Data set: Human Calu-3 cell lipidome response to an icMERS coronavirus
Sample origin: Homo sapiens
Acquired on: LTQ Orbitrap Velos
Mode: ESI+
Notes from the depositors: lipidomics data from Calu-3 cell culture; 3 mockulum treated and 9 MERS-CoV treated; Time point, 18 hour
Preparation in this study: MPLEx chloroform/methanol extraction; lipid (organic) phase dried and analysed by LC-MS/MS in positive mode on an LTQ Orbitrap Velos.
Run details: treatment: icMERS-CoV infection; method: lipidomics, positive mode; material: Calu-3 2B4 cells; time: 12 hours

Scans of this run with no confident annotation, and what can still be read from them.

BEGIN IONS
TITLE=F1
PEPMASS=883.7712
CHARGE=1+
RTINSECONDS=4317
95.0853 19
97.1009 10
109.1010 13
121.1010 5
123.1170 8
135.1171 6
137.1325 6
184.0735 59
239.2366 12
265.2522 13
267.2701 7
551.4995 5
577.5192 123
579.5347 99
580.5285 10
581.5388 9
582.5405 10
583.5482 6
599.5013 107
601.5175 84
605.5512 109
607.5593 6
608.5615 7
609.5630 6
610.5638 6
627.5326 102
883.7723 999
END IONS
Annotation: Low-mass fragments fit 109.1010 C8H13+, 97.1009 C7H13+, 95.0853 C7H11+.

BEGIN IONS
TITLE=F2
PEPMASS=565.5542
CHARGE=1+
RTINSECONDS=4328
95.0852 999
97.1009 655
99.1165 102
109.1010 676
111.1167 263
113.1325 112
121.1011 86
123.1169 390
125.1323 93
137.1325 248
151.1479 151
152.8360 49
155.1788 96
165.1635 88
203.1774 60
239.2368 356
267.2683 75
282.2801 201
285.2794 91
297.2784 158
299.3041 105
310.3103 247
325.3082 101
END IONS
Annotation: Candidate ion formulas, none certain: C37H73O3+ (score 0.73, explains 83%). The first would be C37H72O3 as [M+H]+. Under C37H73O3+: assigned ions: 109.1010 C8H13+, 95.0852 C7H11+.

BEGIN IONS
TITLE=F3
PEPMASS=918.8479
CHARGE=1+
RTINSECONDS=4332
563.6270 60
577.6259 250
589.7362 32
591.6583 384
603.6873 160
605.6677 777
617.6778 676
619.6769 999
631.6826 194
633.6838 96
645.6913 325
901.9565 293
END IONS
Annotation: Ion formula probably C58H112NO6+. A better scan would help confirm this.
